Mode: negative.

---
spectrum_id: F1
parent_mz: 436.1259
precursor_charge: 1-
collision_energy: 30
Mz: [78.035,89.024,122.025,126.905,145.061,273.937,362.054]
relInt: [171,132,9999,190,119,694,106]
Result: Tentative formulas, best first: C20H22NO10- 0.81. Top candidate: [M-H]- of C20H23NO10. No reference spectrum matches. Retention time: 0.7 min.

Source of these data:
Sample origin: Helicoverpa armigera
MS platform: Thermo Fusion Tribrid Orbitrap
Preparation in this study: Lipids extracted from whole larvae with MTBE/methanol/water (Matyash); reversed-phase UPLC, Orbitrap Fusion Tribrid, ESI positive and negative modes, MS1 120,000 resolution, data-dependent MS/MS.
Run details: time: early response (0.5-6 h); material: whole larvae; method: negative mode; medium: artificial diet; treatment: artificial diet with rCanPI-7 protease inhibitor
Title: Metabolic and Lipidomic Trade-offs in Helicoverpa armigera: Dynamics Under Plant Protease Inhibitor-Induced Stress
